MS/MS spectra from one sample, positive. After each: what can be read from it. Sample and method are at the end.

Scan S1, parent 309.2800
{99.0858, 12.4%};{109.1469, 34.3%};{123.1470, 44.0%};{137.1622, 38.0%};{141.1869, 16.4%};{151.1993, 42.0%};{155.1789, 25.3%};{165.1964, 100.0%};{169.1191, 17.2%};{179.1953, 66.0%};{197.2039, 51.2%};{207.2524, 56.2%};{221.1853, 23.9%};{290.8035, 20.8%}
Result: Ion formula C20H37O2+; adduct and structure open. This scan alone may not settle the call. Some main peaks are unassigned, so the spectrum may be mixed. Observed at 26.6 min.

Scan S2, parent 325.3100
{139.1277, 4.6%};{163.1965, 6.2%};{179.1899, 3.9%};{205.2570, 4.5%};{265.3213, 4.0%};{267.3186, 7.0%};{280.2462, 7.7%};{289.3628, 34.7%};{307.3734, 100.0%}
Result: Ion formula C21H41O2+; adduct and structure open. This scan alone may not settle the call. Some main peaks are unassigned, so the spectrum may be mixed. Observed at 26.7 min.

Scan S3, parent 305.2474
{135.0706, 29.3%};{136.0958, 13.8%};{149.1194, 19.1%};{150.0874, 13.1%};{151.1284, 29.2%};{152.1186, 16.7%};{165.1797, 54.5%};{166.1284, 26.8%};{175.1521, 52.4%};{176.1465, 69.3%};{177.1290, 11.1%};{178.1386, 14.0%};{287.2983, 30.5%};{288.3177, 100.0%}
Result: Ion formula C20H33O2+; adduct and structure open. This scan alone may not settle the call. Some main peaks are unassigned, so the spectrum may be mixed. Observed at 26.7 min.

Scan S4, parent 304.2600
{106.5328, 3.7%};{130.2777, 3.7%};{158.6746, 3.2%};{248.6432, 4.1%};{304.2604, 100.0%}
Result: Best ion formula, uncertain: C18H35NNaO+. This ion alone may not settle the call. Observed at 26.9 min.

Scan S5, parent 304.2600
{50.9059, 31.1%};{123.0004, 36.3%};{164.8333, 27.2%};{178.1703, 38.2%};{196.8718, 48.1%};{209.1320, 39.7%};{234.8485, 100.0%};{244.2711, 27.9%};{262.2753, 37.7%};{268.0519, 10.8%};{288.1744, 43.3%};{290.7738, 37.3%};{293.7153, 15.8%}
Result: Best ion formula, uncertain: C18H35NNaO+. This ion alone may not settle the call. Some main peaks are unassigned, so the spectrum may be mixed. Observed at 26.9 min.

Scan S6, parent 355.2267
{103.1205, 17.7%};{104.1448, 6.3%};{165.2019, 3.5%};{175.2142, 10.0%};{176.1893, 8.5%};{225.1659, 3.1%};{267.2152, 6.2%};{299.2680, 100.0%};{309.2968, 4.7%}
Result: Best ion formula, uncertain: C23H31O3+. This scan alone may not settle the call. Some main peaks are unassigned, so the spectrum may be mixed. Observed at 26.9 min.

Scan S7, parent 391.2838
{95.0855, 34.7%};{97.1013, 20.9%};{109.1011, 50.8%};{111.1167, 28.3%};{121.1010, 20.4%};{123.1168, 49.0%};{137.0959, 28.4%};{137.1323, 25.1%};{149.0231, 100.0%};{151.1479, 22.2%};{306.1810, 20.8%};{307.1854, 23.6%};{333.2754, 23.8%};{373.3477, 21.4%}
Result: Ion C24H39O4+, likely [M+H]+ of C24H38O4; structure open. Confidence 0.84. Observed at 26.9 min.
Annotated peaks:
- 95.0855 = C7H11+
- 97.1013 = C7H13+
- 109.1011 = C8H13+
- 111.1167 = C8H15+
- 121.1010 = C9H13+
- 123.1168 = C9H15+
- 137.0959 = C9H13O+
- 137.1323 = C10H17+
- 149.0231 = C8H5O3+
- 151.1479 = C11H19+
- 306.1810 = C18H26O4+•

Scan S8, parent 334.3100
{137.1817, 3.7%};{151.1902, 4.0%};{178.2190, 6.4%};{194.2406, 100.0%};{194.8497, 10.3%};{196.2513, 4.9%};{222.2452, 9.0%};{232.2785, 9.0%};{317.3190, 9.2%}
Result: Ion formula C22H40NO+; adduct and structure open. This scan alone may not settle the call. Some main peaks are unassigned, so the spectrum may be mixed. Observed at 26.9 min.

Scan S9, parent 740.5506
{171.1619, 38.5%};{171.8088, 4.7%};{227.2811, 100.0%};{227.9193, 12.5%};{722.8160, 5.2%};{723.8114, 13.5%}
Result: Best ion formula, uncertain: C38H78NO12+. This scan alone may not settle the call. Some main peaks are unassigned, so the spectrum may be mixed. Observed at 26.9 min.

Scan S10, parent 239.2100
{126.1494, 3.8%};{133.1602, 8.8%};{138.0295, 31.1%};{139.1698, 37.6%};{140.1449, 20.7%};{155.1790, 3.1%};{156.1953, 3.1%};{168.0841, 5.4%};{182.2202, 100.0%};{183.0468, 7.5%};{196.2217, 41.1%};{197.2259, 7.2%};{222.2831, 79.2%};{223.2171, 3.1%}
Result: Ion formula C14H27N2O+; adduct and structure open. This scan alone may not settle the call. Some main peaks are unassigned, so the spectrum may be mixed. Observed at 27.0 min.

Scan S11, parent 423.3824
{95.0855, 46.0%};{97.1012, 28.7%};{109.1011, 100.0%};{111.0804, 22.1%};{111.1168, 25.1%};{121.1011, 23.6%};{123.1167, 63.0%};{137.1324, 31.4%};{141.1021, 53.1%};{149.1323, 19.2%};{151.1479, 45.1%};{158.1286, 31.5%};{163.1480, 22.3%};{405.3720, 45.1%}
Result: Ion C27H51O3+, likely [M+H]+ of C27H50O3; structure open. Confidence 0.79. Observed at 27.1 min.
Annotated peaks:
- 95.0855 = C7H11+
- 97.1012 = C7H13+
- 109.1011 = C8H13+
- 111.0804 = C7H11O+
- 111.1168 = C8H15+
- 121.1011 = C9H13+
- 123.1167 = C9H15+
- 137.1324 = C10H17+
- 149.1323 = C11H17+
- 151.1479 = C11H19+
- 163.1480 = C12H19+
- 405.3720 = C27H49O2+

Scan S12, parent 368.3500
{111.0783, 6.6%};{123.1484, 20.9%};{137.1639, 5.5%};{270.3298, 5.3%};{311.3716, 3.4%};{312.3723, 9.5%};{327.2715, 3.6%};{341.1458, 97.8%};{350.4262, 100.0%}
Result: Best ion formula, uncertain: C23H46NO2+. This scan alone may not settle the call. Some main peaks are unassigned, so the spectrum may be mixed. Observed at 27.2 min.

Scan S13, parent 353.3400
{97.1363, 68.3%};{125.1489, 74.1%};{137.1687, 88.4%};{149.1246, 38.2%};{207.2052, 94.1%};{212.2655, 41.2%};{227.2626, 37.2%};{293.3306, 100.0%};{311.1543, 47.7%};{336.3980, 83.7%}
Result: Ion formula C23H45O2+; adduct and structure open. This scan alone may not settle the call. Some main peaks are unassigned, so the spectrum may be mixed. Observed at 27.2 min.

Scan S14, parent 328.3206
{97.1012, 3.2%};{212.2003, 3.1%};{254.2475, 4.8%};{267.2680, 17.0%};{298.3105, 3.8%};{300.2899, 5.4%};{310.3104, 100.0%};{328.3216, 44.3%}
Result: [M+H]+ of C20H41NO2; a weak lead is NAE 18:0, CCCCCCCCCCCCCCCCCC(=O)NCCO or something close to it. Confidence 0.57. Observed at 27.3 min.
Ranked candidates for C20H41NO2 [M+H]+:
- NAE 18:0, CCCCCCCCCCCCCCCCCC(=O)NCCO: 35%
- N-(hydroxymethyl)-N-methyloctadecanamide, CCCCCCCCCCCCCCCCCC(=O)N(C)CO: 7%
- none of these: 58%
Annotated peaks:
- 254.2475 = C16H32NO+
- 267.2680 = C18H35O+
- 300.2899 = C18H38NO2+
- 310.3104 = C20H40NO+
- 328.3216 = C20H42NO2+ precursor

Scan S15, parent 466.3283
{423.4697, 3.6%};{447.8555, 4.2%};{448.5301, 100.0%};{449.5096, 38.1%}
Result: Ion formula C23H49NO6P+; adduct and structure open. This scan alone may not settle the call. Some main peaks are unassigned, so the spectrum may be mixed. Observed at 27.3 min.

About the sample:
Source: Homo sapiens
Instrument: LTQ Orbitrap Velos
Time: 12 h
Method: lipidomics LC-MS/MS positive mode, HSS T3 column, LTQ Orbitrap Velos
Material: primary human airway epithelial cells
Treatment: icMERS-CoV infection
Data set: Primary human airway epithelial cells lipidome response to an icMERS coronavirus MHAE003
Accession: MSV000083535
